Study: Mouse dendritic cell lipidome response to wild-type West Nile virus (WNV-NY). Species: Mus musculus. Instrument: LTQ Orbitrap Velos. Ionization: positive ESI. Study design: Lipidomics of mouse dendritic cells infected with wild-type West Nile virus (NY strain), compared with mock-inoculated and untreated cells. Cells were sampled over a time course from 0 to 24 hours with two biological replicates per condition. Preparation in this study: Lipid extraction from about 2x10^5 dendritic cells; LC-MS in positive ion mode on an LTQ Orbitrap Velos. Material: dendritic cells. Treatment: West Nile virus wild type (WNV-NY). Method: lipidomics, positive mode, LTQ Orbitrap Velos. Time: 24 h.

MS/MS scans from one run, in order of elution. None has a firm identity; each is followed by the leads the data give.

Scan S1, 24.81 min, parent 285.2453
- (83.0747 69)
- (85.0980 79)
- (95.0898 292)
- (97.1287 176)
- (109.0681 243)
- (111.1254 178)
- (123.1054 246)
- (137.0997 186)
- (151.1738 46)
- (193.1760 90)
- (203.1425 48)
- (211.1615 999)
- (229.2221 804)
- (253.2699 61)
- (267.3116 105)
Composition C17H33O3+; not identified further. This scan alone may not settle the call. Some main peaks are unassigned, so the spectrum may be mixed.

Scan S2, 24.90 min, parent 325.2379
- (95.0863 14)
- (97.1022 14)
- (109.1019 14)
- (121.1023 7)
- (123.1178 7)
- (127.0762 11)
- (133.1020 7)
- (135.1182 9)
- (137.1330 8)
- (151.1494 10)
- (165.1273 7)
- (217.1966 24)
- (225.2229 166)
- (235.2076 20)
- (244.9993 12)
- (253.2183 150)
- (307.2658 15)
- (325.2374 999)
By mass alone: 151.1494 C11H19+, 137.1330 C10H17+, 135.1182 C10H15+, 127.0762 C7H11O2+, 109.1019 C8H13+, 97.1022 C7H13+, 95.0863 C7H11+. Tentative formulas, best first: C17H34NaO4+, score 0.10. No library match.

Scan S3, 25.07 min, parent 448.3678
- (171.1392 999) "C10H19O2+"
Tentative composition C24H50NO6+. This scan alone may not settle the call. Confidence 0.72.

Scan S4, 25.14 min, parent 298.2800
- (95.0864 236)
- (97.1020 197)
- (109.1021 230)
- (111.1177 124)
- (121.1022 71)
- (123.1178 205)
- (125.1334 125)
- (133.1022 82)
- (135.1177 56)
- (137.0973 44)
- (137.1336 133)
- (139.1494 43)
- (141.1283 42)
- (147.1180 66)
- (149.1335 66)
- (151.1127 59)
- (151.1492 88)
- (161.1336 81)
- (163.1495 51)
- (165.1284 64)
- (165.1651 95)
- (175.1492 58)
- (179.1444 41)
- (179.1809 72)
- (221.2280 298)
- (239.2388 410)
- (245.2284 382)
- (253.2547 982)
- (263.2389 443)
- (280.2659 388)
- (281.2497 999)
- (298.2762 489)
By mass alone: 97.1020 C7H13+, 95.0864 C7H11+. Formula: undetermined. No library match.

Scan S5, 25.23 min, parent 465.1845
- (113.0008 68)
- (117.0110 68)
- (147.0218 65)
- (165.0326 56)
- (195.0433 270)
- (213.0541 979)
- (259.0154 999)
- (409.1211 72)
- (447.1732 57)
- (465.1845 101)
Tentative formulas, best first: C20H35O8P2+, score 0.71. If right, neutral C20H34O8P2, [M+H]+. If C20H35O8P2+: fragment formulas: 447.1732 C20H33O7P2+, 409.1211 C16H27O8P2+, 259.0154 C6H13O7P2+, 195.0433 C6H12O5P+, 165.0326 C5H10O4P+, 147.0218 C5H8O3P+, 113.0008 CH6O4P+. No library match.

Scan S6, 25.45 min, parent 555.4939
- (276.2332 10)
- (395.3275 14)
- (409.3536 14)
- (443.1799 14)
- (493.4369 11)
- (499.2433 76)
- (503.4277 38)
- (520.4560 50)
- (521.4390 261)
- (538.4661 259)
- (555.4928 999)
Losses from the precursor: NH3 to 538.4661, H2O + NH3 to 520.4560. Tentative formulas, best first: C36H63N2O2+, score 0.66. If right, neutral C36H62N2O2, [M+H]+. If C36H63N2O2+: fragments: 538.4661 C36H60NO2+, 520.4560 C36H58NO+. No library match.

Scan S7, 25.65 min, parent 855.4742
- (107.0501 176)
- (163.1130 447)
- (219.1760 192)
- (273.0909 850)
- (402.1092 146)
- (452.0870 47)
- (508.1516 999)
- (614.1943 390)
By mass alone: 163.1130 C11H15O+, 107.0501 C7H7O+. Formula: undetermined. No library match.

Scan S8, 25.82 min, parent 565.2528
- (120.9834 128)
- (121.1017 45) "C9H13+"
- (159.0819 161) "C11H11O+"
- (179.0490 118) "C6H12O4P+"
- (193.0422 71)
- (213.1649 123) "C16H21+"
- (215.1445 511) "C15H19O+"
- (223.0534 607) "C11H12O3P+"
- (231.0779 38)
- (241.0654 80) "C11H14O4P+"
- (243.1757 114) "C17H23O+"
- (271.2074 735) "C19H27O+"
- (279.1162 686) "C15H20O3P+"
- (282.2809 204)
- (297.1268 70) "C15H22O4P+"
- (299.3081 142)
- (309.3288 61)
- (310.3122 226)
- (327.3409 61)
- (335.1792 425) "C19H28O3P+"
- (377.0941 269) "C15H23O7P2+"
- (397.0612 108)
- (453.1257 482) "C21H27O7P2+"
- (509.1893 939) "C25H35O7P2+ loss of C4H8"
- (565.2515 999) "C29H43O7P2+ (precursor)"
Tentative composition C29H43O7P2+. Confidence 0.58.

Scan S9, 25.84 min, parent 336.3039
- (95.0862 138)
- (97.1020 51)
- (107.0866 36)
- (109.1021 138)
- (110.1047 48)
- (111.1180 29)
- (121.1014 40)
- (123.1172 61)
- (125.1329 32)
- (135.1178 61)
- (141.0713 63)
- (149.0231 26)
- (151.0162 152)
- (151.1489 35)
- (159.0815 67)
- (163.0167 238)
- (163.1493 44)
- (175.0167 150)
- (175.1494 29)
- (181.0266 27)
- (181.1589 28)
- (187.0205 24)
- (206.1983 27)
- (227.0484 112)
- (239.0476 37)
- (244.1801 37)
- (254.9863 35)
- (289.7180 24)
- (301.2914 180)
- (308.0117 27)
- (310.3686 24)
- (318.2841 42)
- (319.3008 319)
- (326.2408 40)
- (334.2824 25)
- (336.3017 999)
By mass alone: 163.1493 C12H19+, 135.1178 C10H15+, 125.1329 C9H17+, 123.1172 C9H15+, 111.1180 C8H15+, 109.1021 C8H13+, 107.0866 C8H11+, 97.1020 C7H13+, 95.0862 C7H11+. Formula: undetermined. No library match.

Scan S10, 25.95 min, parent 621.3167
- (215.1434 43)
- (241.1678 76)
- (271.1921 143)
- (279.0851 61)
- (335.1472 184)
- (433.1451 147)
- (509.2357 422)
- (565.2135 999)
Composition C33H51O7P2+; not identified further. This scan alone may not settle the call.

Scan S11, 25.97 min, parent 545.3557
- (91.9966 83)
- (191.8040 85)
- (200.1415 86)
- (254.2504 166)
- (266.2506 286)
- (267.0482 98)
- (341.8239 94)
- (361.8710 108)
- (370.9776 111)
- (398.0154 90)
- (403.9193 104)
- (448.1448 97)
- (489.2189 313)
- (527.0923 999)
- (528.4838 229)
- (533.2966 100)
Tentative composition C31H50N2O4P+. This ion alone may not settle the call.

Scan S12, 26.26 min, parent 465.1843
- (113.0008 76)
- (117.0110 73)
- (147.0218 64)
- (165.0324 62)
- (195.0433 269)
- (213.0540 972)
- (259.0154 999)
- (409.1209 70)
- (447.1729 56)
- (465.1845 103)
Tentative formulas, best first: C20H35O8P2+, score 0.83. If right, neutral C20H34O8P2, [M+H]+. If C20H35O8P2+: peaks explained: 447.1729 C20H33O7P2+, 409.1209 C16H27O8P2+, 259.0154 C6H13O7P2+, 195.0433 C6H12O5P+, 165.0324 C5H10O4P+, 147.0218 C5H8O3P+, 113.0008 CH6O4P+. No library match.

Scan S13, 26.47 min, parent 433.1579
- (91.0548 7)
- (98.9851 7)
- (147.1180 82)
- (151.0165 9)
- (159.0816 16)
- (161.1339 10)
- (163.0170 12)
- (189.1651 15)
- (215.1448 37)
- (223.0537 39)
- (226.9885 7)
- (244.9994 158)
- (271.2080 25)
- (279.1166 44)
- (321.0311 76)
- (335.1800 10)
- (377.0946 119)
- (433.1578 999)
Losses from the precursor: C4H8 to 377.0946. By mass alone: 161.1339 C12H17+, 147.1180 C11H15+. Tentative formulas, best first: C24H27NaO4P+, score 0.28. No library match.

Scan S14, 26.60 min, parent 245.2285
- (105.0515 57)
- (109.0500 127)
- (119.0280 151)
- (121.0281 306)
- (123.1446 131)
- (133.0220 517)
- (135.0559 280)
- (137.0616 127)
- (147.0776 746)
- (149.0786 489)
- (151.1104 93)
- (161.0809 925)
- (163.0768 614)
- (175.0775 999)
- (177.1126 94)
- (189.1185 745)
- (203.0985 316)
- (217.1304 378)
Formula: undetermined. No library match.

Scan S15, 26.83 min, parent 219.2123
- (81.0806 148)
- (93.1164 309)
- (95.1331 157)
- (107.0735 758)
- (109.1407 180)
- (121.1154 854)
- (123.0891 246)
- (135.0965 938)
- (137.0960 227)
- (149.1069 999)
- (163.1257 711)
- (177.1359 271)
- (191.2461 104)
Composition C16H27+; not identified further. This scan alone may not settle the call. Some main peaks are unassigned, so the spectrum may be mixed.

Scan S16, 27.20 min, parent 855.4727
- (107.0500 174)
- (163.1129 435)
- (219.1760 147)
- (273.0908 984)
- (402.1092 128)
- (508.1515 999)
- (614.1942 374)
By mass alone: 163.1129 C11H15O+, 107.0500 C7H7O+. Formula: undetermined. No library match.
